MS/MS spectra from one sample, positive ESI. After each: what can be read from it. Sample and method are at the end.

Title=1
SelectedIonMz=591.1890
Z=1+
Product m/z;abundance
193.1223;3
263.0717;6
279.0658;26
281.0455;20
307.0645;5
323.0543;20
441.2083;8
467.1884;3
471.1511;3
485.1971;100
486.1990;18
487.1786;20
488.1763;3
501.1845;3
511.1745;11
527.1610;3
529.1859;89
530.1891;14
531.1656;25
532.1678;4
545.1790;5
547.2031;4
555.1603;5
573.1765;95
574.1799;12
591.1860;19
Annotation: Precursor loses H2O to 573.1765, C2H4O2 to 531.1656.

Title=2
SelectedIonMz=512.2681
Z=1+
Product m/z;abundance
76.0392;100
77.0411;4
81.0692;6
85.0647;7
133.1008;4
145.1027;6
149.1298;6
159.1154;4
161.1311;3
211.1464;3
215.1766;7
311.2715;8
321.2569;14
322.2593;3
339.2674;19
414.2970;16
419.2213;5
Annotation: Peaks explained: 339.2674 C24H35O+, 321.2569 C24H33+, 311.2715 C23H35+, 76.0392 C2H6NO2+. Ion formula probably C26H42NO7S+. Class: Steroids and steroid derivatives. Estimated probability 0.72.
Ranked candidates: CC(CCC(=O)NCC(=O)O)C1CCC2C3CC=C4CC(OS(=O)(=O)O)CCC4(C)C3CCC12C as [M+H]+ 0.27; CC(CCC(=O)NCC(=O)O)C1CCC2C3C(O)CC4CC(OS(=O)(=O)O)CCC4(C)C3CCC12C as [M+H-H2O]+ 0.05; something else 0.68

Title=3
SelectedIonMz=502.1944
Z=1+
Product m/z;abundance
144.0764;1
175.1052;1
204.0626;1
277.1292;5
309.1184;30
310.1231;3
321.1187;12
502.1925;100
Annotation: Peaks explained: 204.0626 C9H11NNaO3+, 144.0764 C5H10N3O2+. Ion formula probably C26H29N3NaO6+. Class: Tetrapyrroles and derivatives. Estimated probability 0.61.
Ranked candidates for C26H29N3O6 [M+Na]+: C=CC1=C(C)C(=Cc2[nH]c(Cc3[nH]c(C=O)c(C)c3CCC(=O)O)c(CCC(=O)O)c2C)NC1=O 0.21; C=CC1=C(C)C(=O)NC1=Cc1[nH]c(Cc2[nH]c(C=O)c(C)c2CCC(=O)O)c(CCC(=O)O)c1C 0.17; something else 0.62

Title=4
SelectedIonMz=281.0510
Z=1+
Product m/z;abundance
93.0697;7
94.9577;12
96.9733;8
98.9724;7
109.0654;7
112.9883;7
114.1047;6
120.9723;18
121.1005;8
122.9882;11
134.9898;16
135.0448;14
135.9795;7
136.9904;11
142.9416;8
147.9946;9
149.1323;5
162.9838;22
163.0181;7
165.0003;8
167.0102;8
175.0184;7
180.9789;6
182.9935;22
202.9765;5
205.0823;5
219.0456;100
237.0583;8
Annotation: Unassigned.

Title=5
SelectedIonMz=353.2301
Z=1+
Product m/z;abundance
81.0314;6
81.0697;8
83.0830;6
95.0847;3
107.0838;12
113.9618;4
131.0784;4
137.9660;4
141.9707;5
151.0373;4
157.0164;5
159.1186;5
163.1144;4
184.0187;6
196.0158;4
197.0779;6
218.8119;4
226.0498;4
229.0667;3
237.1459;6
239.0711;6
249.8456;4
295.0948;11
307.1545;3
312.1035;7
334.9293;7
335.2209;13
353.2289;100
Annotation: Low-mass fragments fit 95.0847 C7H11+, 81.0697 C6H9+.

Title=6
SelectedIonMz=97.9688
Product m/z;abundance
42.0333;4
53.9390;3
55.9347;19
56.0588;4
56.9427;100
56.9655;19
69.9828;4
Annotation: Likely inorganic or metal-containing ion. Estimated probability 0.80.

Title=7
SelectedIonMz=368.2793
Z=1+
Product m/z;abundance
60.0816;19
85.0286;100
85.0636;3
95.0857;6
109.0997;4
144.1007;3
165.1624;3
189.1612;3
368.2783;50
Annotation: Ranked ion formulas (unconfirmed): C21H38NO4+, score 0.72. Assuming C21H38NO4+: fragments: 95.0857 C7H11+, 85.0286 C4H5O2+, 60.0816 C3H10N+.

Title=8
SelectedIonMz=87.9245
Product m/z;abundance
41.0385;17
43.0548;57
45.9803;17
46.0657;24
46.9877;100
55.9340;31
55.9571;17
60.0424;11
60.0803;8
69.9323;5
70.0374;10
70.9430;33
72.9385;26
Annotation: Likely inorganic or metal-containing ion. Estimated probability 0.80.

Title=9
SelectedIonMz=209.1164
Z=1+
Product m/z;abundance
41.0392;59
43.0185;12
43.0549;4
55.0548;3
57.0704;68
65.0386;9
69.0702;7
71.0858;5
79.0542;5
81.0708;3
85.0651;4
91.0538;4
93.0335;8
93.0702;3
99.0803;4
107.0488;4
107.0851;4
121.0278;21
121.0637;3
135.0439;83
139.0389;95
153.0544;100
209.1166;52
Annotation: Precursor loses C4H8 to 153.0544. Fragment formulas: 153.0544 C8H9O3+, 139.0389 C7H7O3+, 135.0439 C8H7O2+. Ion C12H17O3+, likely [M+H]+ of C12H16O3; structure open. Estimated probability 0.87.

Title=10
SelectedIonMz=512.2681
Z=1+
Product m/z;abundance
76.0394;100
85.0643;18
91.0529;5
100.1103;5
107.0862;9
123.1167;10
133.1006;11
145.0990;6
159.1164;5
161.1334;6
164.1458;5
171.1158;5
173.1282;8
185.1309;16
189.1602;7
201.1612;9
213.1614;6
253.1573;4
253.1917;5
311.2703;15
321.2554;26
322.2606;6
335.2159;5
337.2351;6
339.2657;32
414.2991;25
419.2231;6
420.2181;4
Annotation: Low-mass fragments fit 173.1282 C8H17N2O2+, 133.1006 C10H13+, 123.1167 C9H15+, 85.0643 C5H9O+, 76.0394 C2H6NO2+.

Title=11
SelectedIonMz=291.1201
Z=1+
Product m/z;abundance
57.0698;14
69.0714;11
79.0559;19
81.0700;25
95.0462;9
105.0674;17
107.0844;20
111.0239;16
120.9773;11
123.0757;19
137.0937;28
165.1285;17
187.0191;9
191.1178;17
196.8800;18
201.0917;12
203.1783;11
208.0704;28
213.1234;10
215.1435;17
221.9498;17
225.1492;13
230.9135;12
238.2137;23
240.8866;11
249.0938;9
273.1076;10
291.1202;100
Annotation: Fragment formulas: 137.0937 C7H14NaO+, 107.0844 C8H11+, 81.0700 C6H9+. Ion formula probably C14H20NaO5+.

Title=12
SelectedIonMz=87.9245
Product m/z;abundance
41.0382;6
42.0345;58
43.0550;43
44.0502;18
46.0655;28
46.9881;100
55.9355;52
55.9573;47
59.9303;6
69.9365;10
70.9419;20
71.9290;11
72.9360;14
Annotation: Unknown.

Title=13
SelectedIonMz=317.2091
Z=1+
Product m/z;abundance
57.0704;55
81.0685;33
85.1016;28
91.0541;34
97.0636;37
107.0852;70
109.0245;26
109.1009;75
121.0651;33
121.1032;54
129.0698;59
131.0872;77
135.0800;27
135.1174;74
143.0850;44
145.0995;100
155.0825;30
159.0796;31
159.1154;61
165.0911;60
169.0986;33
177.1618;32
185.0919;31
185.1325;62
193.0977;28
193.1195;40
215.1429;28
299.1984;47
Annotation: Precursor loses H2O to 299.1984. Low-mass fragments fit 165.0911 C10H13O2+, 143.0850 C11H11+, 129.0698 C10H9+, 121.0651 C8H9O+, 109.1009 C8H13+, 107.0852 C8H11+, 91.0541 C7H7+, 57.0704 C4H9+.

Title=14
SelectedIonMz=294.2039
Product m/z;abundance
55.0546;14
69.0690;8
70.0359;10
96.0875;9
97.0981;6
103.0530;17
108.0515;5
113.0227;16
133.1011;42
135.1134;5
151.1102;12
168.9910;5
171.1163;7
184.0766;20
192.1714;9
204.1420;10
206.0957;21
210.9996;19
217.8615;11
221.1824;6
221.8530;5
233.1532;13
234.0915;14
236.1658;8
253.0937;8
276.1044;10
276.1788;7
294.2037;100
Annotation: Low-mass fragments fit 113.0227 C5H5O3+, 69.0690 C5H9+, 55.0546 C4H7+.

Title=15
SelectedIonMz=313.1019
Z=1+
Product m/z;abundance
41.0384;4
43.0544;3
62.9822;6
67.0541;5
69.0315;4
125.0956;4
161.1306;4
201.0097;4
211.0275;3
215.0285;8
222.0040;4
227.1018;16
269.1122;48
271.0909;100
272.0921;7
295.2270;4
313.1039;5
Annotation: Precursor loses C2H2O to 271.0909, CO2 to 269.1122, C3H2O3 to 227.1018. Low-mass fragments fit 67.0541 C5H7+. Ranked ion formulas (unconfirmed): C13H17N2O7+, score 0.09.

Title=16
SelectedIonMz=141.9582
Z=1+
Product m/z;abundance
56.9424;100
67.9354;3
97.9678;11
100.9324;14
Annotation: Likely inorganic or metal-containing ion. Estimated probability 0.80.

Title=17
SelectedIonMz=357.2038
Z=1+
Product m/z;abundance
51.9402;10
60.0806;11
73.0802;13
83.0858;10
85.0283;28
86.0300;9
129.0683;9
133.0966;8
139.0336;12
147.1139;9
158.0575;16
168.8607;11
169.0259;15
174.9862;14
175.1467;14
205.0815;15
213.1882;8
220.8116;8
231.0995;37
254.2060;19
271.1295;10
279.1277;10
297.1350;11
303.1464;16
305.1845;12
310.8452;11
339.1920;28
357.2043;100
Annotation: Precursor loses H2O to 339.1920. Assigned ions: 339.1920 C20H28NaO3+, 271.1295 C15H20NaO3+, 231.0995 C12H16NaO3+, 175.1467 C13H19+, 169.0259 C9H6NaO2+, 85.0283 C4H5O2+. Ion formula probably C20H30NaO4+.

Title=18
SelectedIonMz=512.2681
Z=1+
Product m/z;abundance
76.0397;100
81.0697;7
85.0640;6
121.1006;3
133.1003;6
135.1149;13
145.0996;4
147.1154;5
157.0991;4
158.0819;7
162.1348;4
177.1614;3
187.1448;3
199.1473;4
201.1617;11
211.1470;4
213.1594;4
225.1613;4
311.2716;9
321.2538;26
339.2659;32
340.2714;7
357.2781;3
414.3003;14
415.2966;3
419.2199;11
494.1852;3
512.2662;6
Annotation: Main product ions: 414.3003 C26H40NO3+, 339.2659 C24H35O+, 311.2716 C23H35+, 85.0640 C5H9O+, 81.0697 C6H9+, 76.0397 C2H6NO2+. Ion formula probably C26H42NO7S+. Class: Steroids and steroid derivatives. Estimated probability 0.72.
Ranked candidates: CC(CCC(=O)NCC(=O)O)C1CCC2C3CC=C4CC(OS(=O)(=O)O)CCC4(C)C3CCC12C as [M+H]+ 0.27; CC(CCC(=O)NCC(=O)O)C1CCC2C3C(O)CC4CC(OS(=O)(=O)O)CCC4(C)C3CCC12C as [M+H-H2O]+ 0.05; something else 0.68

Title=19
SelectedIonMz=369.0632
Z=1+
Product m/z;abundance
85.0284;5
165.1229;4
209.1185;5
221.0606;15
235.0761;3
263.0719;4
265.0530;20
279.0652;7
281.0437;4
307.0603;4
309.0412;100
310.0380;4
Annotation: Precursor loses C2H4O2 to 309.0412. Low-mass fragments fit 85.0284 C4H5O2+.

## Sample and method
Sample origin: Homo sapiens
Acquired on: 6545 Q-TOF LC/MS
Study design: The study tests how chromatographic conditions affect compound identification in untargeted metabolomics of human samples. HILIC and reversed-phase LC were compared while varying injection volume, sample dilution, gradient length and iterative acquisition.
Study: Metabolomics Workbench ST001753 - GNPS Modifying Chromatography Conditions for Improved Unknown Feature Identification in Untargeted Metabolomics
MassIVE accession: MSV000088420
